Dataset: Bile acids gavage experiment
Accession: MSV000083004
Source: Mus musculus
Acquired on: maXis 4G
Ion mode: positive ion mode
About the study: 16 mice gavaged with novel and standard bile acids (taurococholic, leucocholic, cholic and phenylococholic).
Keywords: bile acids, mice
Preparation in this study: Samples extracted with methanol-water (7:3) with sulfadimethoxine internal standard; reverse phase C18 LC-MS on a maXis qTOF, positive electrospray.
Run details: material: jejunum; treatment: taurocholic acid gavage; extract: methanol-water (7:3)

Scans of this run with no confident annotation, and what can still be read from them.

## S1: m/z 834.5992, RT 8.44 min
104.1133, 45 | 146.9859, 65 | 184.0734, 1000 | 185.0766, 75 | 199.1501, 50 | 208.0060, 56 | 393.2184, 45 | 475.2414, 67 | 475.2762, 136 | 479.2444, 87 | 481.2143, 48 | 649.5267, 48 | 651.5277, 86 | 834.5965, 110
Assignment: Likely the lipid PC 40:6 (C48H84NO8P, [M+H]+). This scan alone may not settle the call.
Peak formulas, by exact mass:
834.5965 precursor
393.2184 C22H34O4P+
184.0734 C5H15NO4P+

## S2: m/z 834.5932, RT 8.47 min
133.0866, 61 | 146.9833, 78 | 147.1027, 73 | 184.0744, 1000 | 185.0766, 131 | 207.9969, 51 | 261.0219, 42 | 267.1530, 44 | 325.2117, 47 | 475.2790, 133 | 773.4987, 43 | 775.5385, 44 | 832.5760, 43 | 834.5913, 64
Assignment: Ion C48H85NO8P+, likely [M+H]+ of C48H84NO8P; structure open. Class: Glycerophospholipids.
Peak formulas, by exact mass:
184.0744 C5H15NO4P+
147.1027 C7H15O3+
146.9833 C4H4O4P+

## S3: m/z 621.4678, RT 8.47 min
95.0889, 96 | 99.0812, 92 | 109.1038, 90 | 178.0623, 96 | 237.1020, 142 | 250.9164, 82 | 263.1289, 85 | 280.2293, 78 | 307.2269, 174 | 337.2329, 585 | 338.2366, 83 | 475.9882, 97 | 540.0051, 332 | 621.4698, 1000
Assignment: Tentative composition C35H66NaO7+. This scan alone may not settle the call.

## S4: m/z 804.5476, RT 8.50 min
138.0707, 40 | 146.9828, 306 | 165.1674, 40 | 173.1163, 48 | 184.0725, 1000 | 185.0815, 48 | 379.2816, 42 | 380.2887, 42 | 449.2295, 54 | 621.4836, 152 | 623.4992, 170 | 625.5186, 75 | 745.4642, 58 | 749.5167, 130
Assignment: Ion C46H79NO8P+, likely [M+H]+ of C46H78NO8P; structure open.
Peak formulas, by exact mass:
749.5167 C46H72NO5P+•
623.4992 C34H72O7P+
621.4836 C34H70O7P+
449.2295 C21H38O8P+
185.0815 C9H13O4+
184.0725 C5H15NO4P+

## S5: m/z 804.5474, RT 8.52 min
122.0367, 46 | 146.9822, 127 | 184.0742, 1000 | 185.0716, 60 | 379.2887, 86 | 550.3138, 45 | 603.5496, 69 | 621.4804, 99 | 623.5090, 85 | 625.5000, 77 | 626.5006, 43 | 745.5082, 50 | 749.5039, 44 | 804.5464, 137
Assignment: Ion C46H79NO8P+, likely [M+H]+ of C46H78NO8P; structure open. Class: Glycerophospholipids.
Peak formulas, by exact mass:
804.5464 precursor
625.5000 C44H65O2+
184.0742 C5H15NO4P+

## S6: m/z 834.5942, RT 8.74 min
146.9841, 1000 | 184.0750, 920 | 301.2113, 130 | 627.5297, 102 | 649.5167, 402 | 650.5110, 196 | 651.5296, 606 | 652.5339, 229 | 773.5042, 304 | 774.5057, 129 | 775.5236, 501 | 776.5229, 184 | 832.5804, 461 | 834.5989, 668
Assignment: Ion C48H85NO8P+, likely [M+H]+ of C48H84NO8P; structure open. Class: Glycerophospholipids. This scan alone may not settle the call.
Peak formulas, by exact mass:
834.5989 precursor
776.5229 C44H75NO8P+ (C4H10 lost)
650.5110 C35H73NO7P+
184.0750 C12H10NO+
146.9841 C4H4O4P+

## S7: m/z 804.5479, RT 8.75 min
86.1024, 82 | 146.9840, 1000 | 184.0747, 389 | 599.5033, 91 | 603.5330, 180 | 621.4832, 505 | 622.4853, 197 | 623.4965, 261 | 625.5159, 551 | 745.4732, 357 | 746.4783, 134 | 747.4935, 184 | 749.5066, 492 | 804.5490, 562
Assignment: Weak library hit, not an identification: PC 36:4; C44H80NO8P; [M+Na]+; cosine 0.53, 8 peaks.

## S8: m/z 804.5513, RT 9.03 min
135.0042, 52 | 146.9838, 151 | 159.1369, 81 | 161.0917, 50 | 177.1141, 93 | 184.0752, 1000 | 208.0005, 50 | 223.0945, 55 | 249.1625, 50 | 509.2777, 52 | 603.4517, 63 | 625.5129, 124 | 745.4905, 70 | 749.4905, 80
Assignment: Tentative composition C46H79NO8P+.
Peak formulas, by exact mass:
603.4517 C37H64O4P+
249.1625 C12H26O3P+
208.0005 C5H7NO6P+
184.0752 C12H10NO+
146.9838 C4H4O4P+

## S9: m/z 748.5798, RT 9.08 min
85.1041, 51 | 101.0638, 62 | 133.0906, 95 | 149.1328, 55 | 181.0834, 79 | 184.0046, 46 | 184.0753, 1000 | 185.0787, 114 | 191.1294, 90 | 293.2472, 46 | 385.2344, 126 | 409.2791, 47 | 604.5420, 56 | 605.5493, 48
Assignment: Likely the lipid PC 33:0 (C41H82NO8P, [M+H]+).
Peak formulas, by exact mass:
605.5493 C39H73O4+
604.5420 C35H75NO4P+
385.2344 C17H38O7P+
293.2472 C19H33O2+
184.0753 C12H10NO+
149.1328 C11H17+

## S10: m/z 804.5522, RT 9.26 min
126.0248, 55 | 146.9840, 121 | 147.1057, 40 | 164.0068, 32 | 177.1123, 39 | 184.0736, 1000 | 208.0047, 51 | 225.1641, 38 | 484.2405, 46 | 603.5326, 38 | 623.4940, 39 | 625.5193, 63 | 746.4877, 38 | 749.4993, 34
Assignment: Ion C46H79NO8P+, likely [M+H]+ of C46H78NO8P; structure open. Class: Glycerophospholipids.
Peak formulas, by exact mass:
184.0736 C5H15NO4P+
146.9840 C4H4O4P+

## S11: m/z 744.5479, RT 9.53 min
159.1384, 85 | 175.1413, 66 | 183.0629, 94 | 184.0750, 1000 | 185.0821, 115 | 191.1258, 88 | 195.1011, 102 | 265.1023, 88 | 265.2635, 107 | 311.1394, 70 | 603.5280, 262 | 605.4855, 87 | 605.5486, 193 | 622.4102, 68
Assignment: Tentative composition C41H79NO8P+. Class: Glycerophospholipids.
Peak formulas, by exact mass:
605.5486 C39H73O4+
195.1011 C11H15O3+
184.0750 C12H10NO+
159.1384 C9H19O2+

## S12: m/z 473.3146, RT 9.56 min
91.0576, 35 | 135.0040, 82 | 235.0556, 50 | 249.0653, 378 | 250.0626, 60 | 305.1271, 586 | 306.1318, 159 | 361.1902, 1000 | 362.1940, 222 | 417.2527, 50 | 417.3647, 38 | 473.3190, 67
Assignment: Tentative composition C29H46O3P+. Another ion of the same compound would help confirm this.

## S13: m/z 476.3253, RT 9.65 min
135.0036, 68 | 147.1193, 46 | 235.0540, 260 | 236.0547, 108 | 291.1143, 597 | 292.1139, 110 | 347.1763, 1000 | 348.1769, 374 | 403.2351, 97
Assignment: Ion formula C30H42N3O2+; adduct and structure open. This scan alone may not settle the call.
Peak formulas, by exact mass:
347.1763 C22H23N2O2+
291.1143 C18H15N2O2+
Chance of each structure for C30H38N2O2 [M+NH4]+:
Elacestrant, CCNCCc1ccc(CN(CC)c2cc(OC)ccc2C2CCc3cc(O)ccc3C2)cc1 0.12
something else 0.88

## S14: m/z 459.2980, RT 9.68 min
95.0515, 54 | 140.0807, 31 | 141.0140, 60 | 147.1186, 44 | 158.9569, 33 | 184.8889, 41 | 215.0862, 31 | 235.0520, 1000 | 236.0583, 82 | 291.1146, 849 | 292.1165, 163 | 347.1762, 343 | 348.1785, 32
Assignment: Ion C28H44O3P+, likely [M+H]+ of C28H43O3P; structure open. Class: Benzene and substituted derivatives.
Peak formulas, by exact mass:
347.1762 C20H28O3P+
291.1146 C16H20O3P+
235.0520 C12H12O3P+
Chance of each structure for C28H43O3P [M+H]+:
bis(2,4-ditert-butylphenyl) hydrogen phosphite, CC(C)(C)c1ccc(OP(O)Oc2ccc(C(C)(C)C)cc2C(C)(C)C)c(C(C)(C)C)c1 0.49
bis(3,5-ditert-butylphenyl) hydrogen phosphite, CC(C)(C)c1cc(OP(O)Oc2cc(C(C)(C)C)cc(C(C)(C)C)c2)cc(C(C)(C)C)c1 0.03
bis(3,4-ditert-butylphenyl) hydrogen phosphite, CC(C)(C)c1ccc(OP(O)Oc2ccc(C(C)(C)C)c(C(C)(C)C)c2)cc1C(C)(C)C 0.03
something else 0.45

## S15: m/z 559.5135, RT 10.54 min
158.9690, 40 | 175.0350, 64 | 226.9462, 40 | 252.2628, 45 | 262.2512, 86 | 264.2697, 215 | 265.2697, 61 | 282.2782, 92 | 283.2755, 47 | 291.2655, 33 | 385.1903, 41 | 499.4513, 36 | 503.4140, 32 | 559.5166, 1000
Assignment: Tentative composition C34H68N2NaO2+. Another ion of the same compound would help confirm this.

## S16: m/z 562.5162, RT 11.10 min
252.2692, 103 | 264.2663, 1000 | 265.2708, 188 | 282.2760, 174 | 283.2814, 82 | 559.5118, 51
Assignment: Tentative composition C36H68NO3+. The call may need more than this one scan.

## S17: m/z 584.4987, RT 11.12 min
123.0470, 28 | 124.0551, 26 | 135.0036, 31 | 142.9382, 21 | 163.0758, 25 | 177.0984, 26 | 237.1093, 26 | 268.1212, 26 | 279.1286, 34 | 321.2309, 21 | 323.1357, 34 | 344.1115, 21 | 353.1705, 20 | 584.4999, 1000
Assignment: Ion formula C36H67NNaO3+; adduct and structure open. Another ion of the same compound would help confirm this.

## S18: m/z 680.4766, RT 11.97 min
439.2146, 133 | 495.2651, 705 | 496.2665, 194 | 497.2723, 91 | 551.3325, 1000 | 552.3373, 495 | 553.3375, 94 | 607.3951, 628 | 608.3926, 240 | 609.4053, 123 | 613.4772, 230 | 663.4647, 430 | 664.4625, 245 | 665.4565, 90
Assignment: Tentative composition C42H67NO4P+.

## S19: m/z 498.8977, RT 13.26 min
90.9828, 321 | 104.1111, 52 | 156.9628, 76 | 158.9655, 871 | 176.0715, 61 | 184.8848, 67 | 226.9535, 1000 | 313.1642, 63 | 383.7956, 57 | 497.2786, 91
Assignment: Likely inorganic or metal-containing ion.

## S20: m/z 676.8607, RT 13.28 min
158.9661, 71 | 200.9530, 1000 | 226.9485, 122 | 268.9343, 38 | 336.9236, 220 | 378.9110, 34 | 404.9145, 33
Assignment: Likely inorganic or metal-containing ion.

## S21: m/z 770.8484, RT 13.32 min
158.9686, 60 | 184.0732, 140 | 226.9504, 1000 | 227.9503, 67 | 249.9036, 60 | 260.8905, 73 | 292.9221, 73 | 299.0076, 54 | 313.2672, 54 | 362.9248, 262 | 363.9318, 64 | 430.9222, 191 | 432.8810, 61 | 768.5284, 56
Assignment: Probably not a sample metabolite as such: salt cluster ion, C11H7O18F6Na10+. This scan alone may not settle the call.
